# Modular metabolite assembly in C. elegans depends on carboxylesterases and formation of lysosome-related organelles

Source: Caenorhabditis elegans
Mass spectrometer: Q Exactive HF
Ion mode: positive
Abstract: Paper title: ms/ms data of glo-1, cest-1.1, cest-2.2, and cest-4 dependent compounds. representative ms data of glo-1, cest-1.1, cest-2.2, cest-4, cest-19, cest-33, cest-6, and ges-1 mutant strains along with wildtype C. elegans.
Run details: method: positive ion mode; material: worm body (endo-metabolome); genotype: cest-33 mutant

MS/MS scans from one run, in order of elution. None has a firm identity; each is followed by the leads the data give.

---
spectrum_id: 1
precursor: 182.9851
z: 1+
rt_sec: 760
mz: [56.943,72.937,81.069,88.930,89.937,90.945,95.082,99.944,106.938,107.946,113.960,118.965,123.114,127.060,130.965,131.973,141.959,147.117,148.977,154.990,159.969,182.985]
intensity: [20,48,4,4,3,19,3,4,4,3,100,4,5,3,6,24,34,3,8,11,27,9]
Likely inorganic or metal-containing ion.

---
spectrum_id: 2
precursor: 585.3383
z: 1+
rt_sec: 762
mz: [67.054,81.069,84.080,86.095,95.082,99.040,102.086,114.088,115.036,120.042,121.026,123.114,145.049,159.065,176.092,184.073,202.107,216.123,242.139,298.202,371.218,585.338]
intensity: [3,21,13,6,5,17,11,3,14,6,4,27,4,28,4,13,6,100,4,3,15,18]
Small ions: 159.065 C8H7N4+, 81.069 C6H9+. No formula scored well. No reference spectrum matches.

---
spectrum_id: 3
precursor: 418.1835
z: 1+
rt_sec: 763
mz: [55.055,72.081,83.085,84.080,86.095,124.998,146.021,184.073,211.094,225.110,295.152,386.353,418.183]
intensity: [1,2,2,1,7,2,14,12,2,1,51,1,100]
No formula scored well. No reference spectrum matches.

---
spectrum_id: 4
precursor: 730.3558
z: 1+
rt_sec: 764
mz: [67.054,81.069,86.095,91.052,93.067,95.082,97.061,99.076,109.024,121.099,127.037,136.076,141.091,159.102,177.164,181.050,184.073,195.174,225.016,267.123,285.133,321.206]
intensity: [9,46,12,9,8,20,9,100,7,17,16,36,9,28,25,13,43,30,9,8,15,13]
Small ions: 81.069 C6H9+. No formula scored well. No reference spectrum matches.

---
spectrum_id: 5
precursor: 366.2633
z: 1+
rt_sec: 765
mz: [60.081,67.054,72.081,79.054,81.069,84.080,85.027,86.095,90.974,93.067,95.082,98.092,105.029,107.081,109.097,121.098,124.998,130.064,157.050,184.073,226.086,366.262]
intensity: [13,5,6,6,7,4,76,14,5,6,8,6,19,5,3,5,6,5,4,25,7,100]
Small ions: 157.050 C8H5N4+, 130.064 C9H8N+, 107.081 C3H11N2O2+, 81.069 C6H9+. No formula scored well. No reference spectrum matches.

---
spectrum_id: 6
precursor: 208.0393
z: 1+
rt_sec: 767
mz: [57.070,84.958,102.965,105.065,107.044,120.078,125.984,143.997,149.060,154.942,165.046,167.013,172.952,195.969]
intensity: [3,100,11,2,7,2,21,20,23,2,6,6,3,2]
Likely inorganic or metal-containing ion.

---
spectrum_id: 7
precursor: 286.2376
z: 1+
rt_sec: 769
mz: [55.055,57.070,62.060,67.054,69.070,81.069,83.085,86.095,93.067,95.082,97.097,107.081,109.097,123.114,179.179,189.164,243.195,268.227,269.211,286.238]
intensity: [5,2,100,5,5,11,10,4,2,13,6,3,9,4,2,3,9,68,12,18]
annotation: ["C4H7+",null,"C2H8NO+","C5H7+","C5H9+","C6H9+","C6H11+",null,null,null,null,null,null,null,null,null,null,null,null,"C16H32NO3+ precursor"]
Tentative composition C16H32NO3+. This spectrum alone may not be enough to confirm it.

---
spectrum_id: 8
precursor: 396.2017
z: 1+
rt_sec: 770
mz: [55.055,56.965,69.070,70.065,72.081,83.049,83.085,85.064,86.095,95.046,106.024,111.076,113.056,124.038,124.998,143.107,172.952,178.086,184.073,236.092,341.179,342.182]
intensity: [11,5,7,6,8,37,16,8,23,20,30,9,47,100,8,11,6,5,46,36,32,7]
Small ions: 83.085 C6H11+, 83.049 C5H7O+. No formula scored well. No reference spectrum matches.

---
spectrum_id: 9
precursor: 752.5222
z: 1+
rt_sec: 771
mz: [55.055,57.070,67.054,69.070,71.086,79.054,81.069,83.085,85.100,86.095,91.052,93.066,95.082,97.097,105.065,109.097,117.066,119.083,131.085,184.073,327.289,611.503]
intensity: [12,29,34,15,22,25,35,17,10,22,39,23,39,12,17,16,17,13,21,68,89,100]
Composition C42H75NO8P+; not identified further.

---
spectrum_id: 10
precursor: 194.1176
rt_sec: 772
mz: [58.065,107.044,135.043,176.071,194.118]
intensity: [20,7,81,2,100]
annotation: ["C3H8N+",null,"C8H7O2+ loss of C3H9N",null,"C11H16NO2+ precursor"]
[M]+ of C11H16NO2; best candidate, uncertain: (4-carboxyphenyl)methyl-trimethylazanium, C[N+](C)(C)Cc1ccc(C(=O)O)cc1.
Chance of each structure for C11H16NO2 [M]+: (4-carboxyphenyl)methyl-trimethylazanium, C[N+](C)(C)Cc1ccc(C(=O)O)cc1 58%; (3-carboxyphenyl)methyl-trimethylazanium, C[N+](C)(C)Cc1cccc(C(=O)O)c1 6%; none of these 36%

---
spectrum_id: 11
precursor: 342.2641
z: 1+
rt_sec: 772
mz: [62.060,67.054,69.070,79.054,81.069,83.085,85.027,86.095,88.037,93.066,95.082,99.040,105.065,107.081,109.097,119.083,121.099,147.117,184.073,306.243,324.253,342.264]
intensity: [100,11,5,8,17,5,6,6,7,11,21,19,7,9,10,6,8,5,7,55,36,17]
Tentative composition C19H36NO4+. This ion alone may not settle the call.

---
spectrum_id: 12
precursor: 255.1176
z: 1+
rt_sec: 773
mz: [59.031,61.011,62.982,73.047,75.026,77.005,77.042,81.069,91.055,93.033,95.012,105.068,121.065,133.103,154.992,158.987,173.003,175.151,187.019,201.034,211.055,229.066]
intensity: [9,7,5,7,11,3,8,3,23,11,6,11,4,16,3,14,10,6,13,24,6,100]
Small ions: 95.012 C5H3O2+, 93.033 C6H5O+. No formula scored well. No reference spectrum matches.

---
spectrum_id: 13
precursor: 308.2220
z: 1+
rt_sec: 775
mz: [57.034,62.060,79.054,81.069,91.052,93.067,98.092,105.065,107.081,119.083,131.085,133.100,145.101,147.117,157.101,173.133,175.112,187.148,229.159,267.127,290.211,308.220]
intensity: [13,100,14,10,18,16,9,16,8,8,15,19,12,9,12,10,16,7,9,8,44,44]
annotation: ["C3H5O+",null,"C6H7+","C6H9+",null,null,null,null,null,null,"C10H11+","C10H13+",null,"C11H15+",null,null,null,null,null,null,null,"C18H30NO3+ precursor"]
Tentative composition C18H30NO3+. This spectrum alone may not be enough to confirm it.

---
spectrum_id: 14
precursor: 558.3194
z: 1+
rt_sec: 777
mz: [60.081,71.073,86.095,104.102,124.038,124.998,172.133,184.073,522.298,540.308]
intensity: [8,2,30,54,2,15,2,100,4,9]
Tentative composition C28H49NO8P+. This ion alone may not settle the call.

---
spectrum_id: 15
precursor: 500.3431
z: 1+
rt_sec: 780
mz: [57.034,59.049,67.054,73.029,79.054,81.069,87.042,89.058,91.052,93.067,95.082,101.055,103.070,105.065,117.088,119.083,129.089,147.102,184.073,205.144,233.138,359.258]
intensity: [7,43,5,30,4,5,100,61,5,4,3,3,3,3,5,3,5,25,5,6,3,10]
Tentative composition C23H50NO10+. This spectrum alone may not be enough to confirm it. Some main peaks are unassigned, so the spectrum may be mixed.

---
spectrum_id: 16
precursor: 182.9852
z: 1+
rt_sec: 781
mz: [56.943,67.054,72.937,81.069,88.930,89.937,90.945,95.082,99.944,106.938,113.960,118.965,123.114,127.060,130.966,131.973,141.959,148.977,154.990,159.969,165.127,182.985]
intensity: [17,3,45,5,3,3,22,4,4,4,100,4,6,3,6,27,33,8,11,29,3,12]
Likely inorganic or metal-containing ion.

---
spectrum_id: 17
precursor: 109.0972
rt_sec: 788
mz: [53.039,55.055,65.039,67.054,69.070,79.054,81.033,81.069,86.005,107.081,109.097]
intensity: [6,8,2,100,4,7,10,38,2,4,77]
No formula scored well. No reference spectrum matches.

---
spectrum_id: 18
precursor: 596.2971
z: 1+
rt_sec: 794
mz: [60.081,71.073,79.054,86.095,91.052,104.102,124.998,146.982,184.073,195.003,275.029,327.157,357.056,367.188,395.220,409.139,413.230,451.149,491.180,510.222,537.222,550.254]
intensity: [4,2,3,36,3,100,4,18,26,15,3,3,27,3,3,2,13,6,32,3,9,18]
Composition C28H48NNaO9P+; not identified further. This ion alone may not settle the call.

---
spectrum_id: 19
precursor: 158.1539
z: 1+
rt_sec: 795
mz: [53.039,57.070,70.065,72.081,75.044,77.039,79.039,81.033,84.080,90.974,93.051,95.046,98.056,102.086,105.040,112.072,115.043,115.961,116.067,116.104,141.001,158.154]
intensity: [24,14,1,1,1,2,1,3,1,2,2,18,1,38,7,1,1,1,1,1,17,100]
Tentative composition C9H20NO+.

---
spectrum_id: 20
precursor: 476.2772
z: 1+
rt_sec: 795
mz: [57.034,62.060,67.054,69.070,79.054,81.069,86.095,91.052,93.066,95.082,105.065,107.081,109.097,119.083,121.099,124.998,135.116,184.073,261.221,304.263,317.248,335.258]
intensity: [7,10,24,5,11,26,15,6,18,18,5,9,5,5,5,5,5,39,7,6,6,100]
Composition C23H43NO7P+; not identified further. This scan alone may not settle the call.

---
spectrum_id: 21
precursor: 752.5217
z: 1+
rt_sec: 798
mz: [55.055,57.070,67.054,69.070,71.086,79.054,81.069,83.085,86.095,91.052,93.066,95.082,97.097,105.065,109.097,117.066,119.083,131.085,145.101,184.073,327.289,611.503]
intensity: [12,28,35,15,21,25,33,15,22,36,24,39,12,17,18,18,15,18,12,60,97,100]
Composition C42H75NO8P+; not identified further.

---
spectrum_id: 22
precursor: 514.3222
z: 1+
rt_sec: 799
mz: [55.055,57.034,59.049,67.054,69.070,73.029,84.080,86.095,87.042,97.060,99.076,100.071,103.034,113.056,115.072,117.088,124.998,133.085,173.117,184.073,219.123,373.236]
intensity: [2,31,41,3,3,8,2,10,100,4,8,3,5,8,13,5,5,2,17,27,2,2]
Tentative composition C23H48NO11+. This spectrum alone may not be enough to confirm it.
